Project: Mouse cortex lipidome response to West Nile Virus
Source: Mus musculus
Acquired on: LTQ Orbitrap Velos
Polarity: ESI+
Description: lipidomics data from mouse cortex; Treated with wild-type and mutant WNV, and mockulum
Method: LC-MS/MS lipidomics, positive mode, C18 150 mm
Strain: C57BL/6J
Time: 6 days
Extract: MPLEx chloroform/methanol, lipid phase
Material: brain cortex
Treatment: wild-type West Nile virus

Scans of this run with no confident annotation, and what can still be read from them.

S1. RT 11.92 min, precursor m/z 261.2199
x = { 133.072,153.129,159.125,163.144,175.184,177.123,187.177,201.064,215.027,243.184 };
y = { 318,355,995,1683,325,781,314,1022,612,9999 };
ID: Composition C18H29O+; not identified further. This scan alone may not settle the call. Some main peaks are unassigned, so the spectrum may be mixed.

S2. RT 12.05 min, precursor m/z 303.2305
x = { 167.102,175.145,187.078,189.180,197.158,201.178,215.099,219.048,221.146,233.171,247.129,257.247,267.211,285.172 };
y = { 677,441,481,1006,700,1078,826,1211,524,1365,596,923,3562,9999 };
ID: Ion formula probably C20H31O2+. Some main peaks are unassigned, so the spectrum may be mixed.

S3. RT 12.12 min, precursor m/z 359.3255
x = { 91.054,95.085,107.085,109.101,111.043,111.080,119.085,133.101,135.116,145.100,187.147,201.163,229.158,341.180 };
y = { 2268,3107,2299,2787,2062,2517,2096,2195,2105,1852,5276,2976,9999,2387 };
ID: Low-mass fragments fit 145.100 C11H13+, 135.116 C10H15+, 133.101 C10H13+, 119.085 C9H11+, 111.080 C7H11O+, 109.101 C8H13+, 107.085 C8H11+, 95.085 C7H11+, 91.054 C7H7+. Commonly read as 91.054 (benzyl or tropylium), though other structures fit.

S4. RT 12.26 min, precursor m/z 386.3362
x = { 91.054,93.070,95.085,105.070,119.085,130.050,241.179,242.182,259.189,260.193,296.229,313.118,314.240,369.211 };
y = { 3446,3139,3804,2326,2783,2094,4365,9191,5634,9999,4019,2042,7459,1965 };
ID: Low-mass fragments fit 130.050 C5H8NO3+, 119.085 C9H11+, 105.070 C8H9+, 95.085 C7H11+, 93.070 C7H9+, 91.054 C7H7+. Commonly read as 91.054 (benzyl or tropylium), though other structures fit.

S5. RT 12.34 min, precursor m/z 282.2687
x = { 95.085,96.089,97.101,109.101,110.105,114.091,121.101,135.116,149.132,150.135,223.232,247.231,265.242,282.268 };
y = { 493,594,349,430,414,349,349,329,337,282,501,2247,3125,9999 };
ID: Ion formula probably C18H34NO+. The selected precursor is its M+2 isotope peak.

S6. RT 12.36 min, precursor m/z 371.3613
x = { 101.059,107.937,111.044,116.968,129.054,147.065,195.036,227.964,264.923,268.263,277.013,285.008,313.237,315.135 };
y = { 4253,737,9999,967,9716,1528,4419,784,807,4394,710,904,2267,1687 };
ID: Ion formula probably C22H47N2O2+.

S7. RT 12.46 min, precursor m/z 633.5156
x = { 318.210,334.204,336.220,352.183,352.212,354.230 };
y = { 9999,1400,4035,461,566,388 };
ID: Candidate ion formulas, none certain: C38H69N2O5+ 0.10.

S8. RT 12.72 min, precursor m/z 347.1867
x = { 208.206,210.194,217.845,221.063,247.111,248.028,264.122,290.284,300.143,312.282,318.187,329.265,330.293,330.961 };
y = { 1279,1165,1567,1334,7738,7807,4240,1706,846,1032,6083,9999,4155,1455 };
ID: Composition C20H28ClN2O+; not identified further. This scan alone may not settle the call. Some main peaks are unassigned, so the spectrum may be mixed.

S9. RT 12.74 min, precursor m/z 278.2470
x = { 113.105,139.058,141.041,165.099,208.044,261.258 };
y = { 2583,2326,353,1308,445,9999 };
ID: Composition C18H32NO+; not identified further. This scan alone may not settle the call. Some main peaks are unassigned, so the spectrum may be mixed.

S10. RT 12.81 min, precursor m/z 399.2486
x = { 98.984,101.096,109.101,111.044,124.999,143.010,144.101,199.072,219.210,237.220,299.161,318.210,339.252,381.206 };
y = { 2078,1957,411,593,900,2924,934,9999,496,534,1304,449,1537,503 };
assignment = ["H4O4P+","C6H13O+","C8H13+","C6H7O2+","C2H6O4P+","C2H8O5P+","","C6H16O5P+","C16H27+","C16H29O+","C12H28O6P+","","",""]
ID: Tentatively Tri(butoxyethyl)phosphate, CCCCOCCOP(=O)(OCCOCCCC)OCCOCCCC (C18H39O7P, [M+H]+). Class: Organic phosphoric acids and derivatives. (p = 0.53).
Possible structures for C18H39O7P [M+H]+ (probability): Tri(butoxyethyl)phosphate, CCCCOCCOP(=O)(OCCOCCCC)OCCOCCCC: 0.53; not listed: 0.47

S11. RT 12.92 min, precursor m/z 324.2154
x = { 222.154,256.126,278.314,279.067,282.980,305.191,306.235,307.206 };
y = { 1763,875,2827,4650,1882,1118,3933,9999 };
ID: Ion formula probably C18H30NO4+. This scan alone may not settle the call. Some main peaks are unassigned, so the spectrum may be mixed.

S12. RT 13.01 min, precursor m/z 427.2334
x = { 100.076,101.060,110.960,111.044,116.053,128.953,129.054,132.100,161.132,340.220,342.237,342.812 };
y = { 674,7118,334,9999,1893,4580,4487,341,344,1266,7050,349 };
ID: Low-mass fragments fit 111.044 C6H7O2+, 101.060 C5H9O2+, 100.076 C5H10NO+.

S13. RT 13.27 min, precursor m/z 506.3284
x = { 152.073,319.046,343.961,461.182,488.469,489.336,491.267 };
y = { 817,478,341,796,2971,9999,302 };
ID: Ion formula probably C29H47NO4P+. The selected precursor is its M+2 isotope peak.

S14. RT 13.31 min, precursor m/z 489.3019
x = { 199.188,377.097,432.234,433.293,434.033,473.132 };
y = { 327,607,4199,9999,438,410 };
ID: Ion formula probably C29H44O4P+. The selected precursor is its M+2 isotope peak.

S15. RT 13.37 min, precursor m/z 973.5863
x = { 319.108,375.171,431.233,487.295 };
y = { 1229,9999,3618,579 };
assignment = ["C17H20O4P+","C21H28O4P+","",""]
ID: Ion formula probably C58H87O8P2+. (p = 0.83).
Possible structures for C29H43O4P [2M+H]+ (probability): CC(C)(C)c1cc2c(c(C(C)(C)C)c1)OP(=O)(O)Oc1c(cc(C(C)(C)C)cc1C(C)(C)C)C2: 0.30; not listed: 0.70

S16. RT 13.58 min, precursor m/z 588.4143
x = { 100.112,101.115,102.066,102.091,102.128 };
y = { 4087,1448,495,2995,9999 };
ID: Low-mass fragments fit 102.128 C6H16N+, 102.091 C5H12NO+, 100.112 C6H14N+.

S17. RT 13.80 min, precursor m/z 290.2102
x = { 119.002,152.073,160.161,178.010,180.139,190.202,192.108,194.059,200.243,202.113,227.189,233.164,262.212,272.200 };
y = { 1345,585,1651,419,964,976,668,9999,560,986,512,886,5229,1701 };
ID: Ion formula probably C18H28NO2+. Some main peaks are unassigned, so the spectrum may be mixed.

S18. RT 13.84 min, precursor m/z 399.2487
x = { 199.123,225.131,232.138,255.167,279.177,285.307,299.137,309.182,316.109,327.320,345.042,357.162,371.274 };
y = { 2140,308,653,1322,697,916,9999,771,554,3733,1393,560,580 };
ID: Composition C18H40O7P+; not identified further. This scan alone may not settle the call. Some main peaks are unassigned, so the spectrum may be mixed.

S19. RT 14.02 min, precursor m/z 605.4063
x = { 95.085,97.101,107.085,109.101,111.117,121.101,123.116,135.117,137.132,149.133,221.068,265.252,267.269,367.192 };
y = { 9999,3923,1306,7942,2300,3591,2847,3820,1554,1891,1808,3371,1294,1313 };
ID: Low-mass fragments fit 149.133 C11H17+, 137.132 C10H17+, 135.117 C10H15+, 123.116 C9H15+, 121.101 C9H13+, 111.117 C8H15+, 109.101 C8H13+, 107.085 C8H11+, 97.101 C7H13+, 95.085 C7H11+.

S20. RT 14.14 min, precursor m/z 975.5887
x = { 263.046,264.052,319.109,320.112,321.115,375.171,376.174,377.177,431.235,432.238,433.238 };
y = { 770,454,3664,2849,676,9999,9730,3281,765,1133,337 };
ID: Ion formula probably C58H87O8P2+. The selected precursor is its M+2 isotope peak.

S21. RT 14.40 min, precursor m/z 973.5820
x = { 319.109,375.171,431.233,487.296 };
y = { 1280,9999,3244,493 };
assignment = ["C17H20O4P+","C21H28O4P+","",""]
ID: Ion formula probably C58H87O8P2+. (p = 0.83).
Possible structures for C29H43O4P [2M+H]+ (probability): CC(C)(C)c1cc2c(c(C(C)(C)C)c1)OP(=O)(O)Oc1c(cc(C(C)(C)C)cc1C(C)(C)C)C2: 0.30; not listed: 0.70

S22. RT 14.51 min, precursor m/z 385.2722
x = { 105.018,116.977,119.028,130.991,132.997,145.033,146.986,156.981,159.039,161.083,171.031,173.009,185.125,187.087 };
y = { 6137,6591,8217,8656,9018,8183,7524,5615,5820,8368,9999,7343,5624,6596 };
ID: Composition C25H37O3+; not identified further. This scan alone may not settle the call. Some main peaks are unassigned, so the spectrum may be mixed.

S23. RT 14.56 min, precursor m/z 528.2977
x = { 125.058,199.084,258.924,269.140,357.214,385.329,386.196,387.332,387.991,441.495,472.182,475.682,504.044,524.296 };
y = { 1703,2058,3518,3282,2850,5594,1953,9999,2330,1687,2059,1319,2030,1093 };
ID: Ion formula probably C27H45NO7P+. The selected precursor is its M+2 isotope peak.

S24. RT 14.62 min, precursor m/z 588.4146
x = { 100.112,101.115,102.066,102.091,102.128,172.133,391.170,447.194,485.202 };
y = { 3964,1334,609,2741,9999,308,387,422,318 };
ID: Low-mass fragments fit 102.128 C6H16N+, 102.091 C5H12NO+, 102.066 C3H8N3O+, 100.112 C6H14N+.

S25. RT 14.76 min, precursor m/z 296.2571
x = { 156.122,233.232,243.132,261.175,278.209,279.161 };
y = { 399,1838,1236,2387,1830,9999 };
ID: Ion formula probably C18H34NO2+. Some main peaks are unassigned, so the spectrum may be mixed.

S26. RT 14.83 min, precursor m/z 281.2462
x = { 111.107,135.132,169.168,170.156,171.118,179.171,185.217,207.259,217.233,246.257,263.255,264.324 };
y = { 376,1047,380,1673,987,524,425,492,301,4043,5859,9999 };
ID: Composition C18H33O2+; not identified further. This scan alone may not settle the call. Some main peaks are unassigned, so the spectrum may be mixed.

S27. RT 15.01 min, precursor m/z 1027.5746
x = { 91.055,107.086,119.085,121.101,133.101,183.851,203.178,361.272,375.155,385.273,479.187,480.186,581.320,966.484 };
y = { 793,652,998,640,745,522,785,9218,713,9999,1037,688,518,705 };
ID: Low-mass fragments fit 133.101 C10H13+, 121.101 C9H13+, 119.085 C9H11+, 107.086 C8H11+, 91.055 C7H7+.

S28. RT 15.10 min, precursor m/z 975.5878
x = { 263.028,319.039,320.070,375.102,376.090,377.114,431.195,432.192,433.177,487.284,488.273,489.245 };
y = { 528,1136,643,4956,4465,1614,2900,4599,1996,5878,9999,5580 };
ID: Ion formula probably C58H87O8P2+. The selected precursor is its M+2 isotope peak. (p = 0.69)

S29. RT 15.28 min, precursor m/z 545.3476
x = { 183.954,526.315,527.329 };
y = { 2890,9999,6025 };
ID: Ion formula probably C31H50N2O4P+. This ion alone may not settle the call. Some main peaks are unassigned, so the spectrum may be mixed.
